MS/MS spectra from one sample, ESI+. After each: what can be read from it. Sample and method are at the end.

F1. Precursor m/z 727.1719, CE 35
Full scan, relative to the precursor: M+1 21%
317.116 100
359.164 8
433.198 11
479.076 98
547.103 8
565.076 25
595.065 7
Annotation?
Candidate ion formulas, none certain: C23H41N2O20P2+ (score 0.37, explains 81%). RT = 38.3 min

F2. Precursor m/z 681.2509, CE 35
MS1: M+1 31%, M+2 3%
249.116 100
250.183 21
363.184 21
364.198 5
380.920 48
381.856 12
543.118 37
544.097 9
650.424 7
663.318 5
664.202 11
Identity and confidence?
Candidate ion formulas, none certain: C27H47N4O10P2S+ (score 0.27, explains 65%). RT = 38.5 min

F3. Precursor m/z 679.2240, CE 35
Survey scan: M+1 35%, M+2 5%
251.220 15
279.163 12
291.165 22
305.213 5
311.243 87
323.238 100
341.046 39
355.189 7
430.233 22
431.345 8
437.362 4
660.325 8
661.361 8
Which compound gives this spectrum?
Best ion formula, uncertain: C30H40NaO16+. A better scan would help confirm this. Confidence 0.78. RT = 39.0 min.
Peak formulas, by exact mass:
323.238 C23H31O+

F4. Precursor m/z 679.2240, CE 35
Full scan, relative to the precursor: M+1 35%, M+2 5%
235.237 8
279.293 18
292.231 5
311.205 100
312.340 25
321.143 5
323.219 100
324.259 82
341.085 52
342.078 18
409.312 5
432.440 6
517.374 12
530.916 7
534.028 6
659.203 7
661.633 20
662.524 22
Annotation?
Best ion formula, uncertain: C30H40NaO16+. A better scan would help confirm this. RT = 39.0 min

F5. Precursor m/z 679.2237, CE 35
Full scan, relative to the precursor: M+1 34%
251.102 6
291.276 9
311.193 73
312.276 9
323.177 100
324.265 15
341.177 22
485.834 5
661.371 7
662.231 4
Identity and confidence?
Best ion formula, uncertain: C30H40NaO16+. A better scan would help confirm this. Confidence 0.79. RT = 39.0 min

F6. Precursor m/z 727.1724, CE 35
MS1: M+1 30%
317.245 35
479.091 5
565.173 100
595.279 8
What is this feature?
Candidate ion formulas, none certain: C23H41N2O20P2+ (score 0.14, explains 59%). RT = 39.0 min

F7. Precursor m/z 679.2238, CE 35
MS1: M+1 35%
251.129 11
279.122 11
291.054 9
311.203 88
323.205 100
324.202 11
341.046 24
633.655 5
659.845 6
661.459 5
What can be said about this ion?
Best ion formula, uncertain: C30H40NaO16+. A better scan would help confirm this. RT = 39.1 min

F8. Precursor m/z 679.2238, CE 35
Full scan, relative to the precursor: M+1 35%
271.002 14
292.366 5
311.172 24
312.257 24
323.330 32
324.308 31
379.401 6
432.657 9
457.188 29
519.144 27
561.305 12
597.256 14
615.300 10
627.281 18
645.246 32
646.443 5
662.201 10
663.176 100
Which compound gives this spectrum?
Best ion formula, uncertain: C30H40NaO16+. A better scan would help confirm this. Much of the strong signal is not assigned to this ion. RT = 39.1 min

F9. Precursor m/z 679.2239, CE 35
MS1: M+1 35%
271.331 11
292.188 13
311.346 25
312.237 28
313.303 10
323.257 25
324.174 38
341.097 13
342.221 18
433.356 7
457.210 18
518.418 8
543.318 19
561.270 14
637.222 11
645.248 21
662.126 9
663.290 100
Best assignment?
Best ion formula, uncertain: C30H40NaO16+. A better scan would help confirm this. Much of the strong signal is not assigned to this ion. RT = 39.1 min

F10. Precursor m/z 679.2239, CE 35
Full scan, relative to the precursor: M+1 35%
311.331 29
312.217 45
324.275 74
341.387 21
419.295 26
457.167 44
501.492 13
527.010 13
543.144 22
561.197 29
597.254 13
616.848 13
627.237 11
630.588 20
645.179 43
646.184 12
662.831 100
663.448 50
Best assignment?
Best ion formula, uncertain: C30H40NaO16+. A better scan would help confirm this. Much of the strong signal is not assigned to this ion. RT = 39.1 min

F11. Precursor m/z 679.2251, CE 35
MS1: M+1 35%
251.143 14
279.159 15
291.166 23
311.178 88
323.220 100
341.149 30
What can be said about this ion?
Candidate ion formulas, none certain: C33H35N4O12+ (score 0.08, explains 85%). RT = 39.4 min

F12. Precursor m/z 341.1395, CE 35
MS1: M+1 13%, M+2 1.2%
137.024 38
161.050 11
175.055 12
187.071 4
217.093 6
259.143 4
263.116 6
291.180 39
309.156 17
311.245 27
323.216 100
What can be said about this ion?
Best ion formula, uncertain: C20H21O5+. A better scan would help confirm this. Much of the strong signal is not assigned to this ion. RT = 39.6 min

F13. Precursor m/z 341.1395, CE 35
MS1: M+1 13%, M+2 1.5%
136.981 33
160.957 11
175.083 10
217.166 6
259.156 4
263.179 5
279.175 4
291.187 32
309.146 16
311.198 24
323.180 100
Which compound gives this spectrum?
Best ion formula, uncertain: C20H21O5+. A better scan would help confirm this. Much of the strong signal is not assigned to this ion. RT = 39.6 min

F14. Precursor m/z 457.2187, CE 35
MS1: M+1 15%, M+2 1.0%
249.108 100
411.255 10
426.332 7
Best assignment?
Candidate ion formulas, none certain: C21H33N2O9+ (score 0.12, explains 55%). RT = 40.1 min

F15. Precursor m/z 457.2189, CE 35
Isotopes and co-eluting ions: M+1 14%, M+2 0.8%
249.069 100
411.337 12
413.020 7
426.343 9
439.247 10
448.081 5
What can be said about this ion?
Candidate ion formulas, none certain: C21H33N2O9+ (score 0.09, explains 36%). RT = 40.2 min

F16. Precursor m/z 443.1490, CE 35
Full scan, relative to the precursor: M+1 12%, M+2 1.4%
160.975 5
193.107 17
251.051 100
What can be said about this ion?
Candidate ion formulas, none certain: C19H27N2O8S+ (score 0.12, explains 86%). RT = 40.4 min

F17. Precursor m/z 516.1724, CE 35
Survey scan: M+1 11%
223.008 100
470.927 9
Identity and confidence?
Candidate ion formulas, none certain: C22H30NO13+ (score 0.28, explains 52%). RT = 40.6 min

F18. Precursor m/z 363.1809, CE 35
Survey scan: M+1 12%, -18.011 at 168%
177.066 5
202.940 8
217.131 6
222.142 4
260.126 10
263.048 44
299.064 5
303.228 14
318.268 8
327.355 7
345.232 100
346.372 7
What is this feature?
Best ion formula, uncertain: C20H27O6+. A better scan would help confirm this. Much of the strong signal is not assigned to this ion. RT = 41.2 min

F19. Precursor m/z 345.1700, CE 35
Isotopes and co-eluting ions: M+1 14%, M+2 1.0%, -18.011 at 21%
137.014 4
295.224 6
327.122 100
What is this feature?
Best ion formula, uncertain: C20H25O5+. Another ion of the same compound would help confirm this. Much of the strong signal is not assigned to this ion. RT = 41.2 min

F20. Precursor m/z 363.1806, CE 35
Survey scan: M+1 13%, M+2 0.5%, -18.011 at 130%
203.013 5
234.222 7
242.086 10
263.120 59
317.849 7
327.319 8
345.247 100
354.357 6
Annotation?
Best ion formula, uncertain: C20H27O6+. A better scan would help confirm this. Much of the strong signal is not assigned to this ion. RT = 41.2 min

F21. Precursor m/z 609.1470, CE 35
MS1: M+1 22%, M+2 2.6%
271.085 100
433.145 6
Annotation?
Candidate ion formulas, none certain: C19H30N4NaO17+ (score 0.09, explains 100%). RT = 41.8 min

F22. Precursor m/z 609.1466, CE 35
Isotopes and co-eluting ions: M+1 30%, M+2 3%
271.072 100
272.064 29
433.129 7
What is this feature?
Best ion formula, uncertain: C27H29O16+. A better scan would help confirm this. Much of the strong signal is not assigned to this ion. RT = 41.9 min

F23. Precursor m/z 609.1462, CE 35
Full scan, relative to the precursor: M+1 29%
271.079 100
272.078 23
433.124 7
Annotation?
Best ion formula, uncertain: C27H29O16+. A better scan would help confirm this. RT = 41.9 min

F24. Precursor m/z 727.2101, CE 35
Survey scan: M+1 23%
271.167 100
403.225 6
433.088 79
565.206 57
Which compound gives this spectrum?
Candidate ion formulas, none certain: C36H36N2NaO13+ (score 0.38, explains 96%). RT = 41.9 min

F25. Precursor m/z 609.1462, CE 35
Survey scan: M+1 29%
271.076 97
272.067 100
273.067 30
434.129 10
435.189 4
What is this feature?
Best ion formula, uncertain: C27H29O16+. A better scan would help confirm this. Confidence 0.82. RT = 41.9 min.
Peak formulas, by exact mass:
271.076 C19H11O2+
272.067 C15H12O5+•
Chance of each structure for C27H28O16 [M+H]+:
O=C(O)C1OC(Oc2cc3oc(-c4ccccc4)cc(=O)c3c(O)c2OC2OC(CO)C(O)C(O)C2O)C(O)C(O)C1O: 0.13
Apigenin 7-glucuronosyl-glucoside, O=C(O)C1OC(OCC2OC(Oc3cc(O)c4c(=O)cc(-c5ccc(O)cc5)oc4c3)C(O)C(O)C2O)C(O)C(O)C1O: 0.05
O=C(OC1OC(CO)C(O)C(O)C1O)C1OC(Oc2cc(O)c3c(=O)cc(-c4ccc(O)cc4)oc3c2)C(O)C(O)C1O: 0.05
none of these: 0.77

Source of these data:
Listed for the study as a whole: Petroselinum crispum, blank sample
MS platform: LTQ-FT (Thermo Fisher Scientific)
Sample: treatment: cultivation shelf grown; organism: Petroselinum crispum; tissue: root; cultivar: Paramount
Data set: LC-MS analysis of parsley
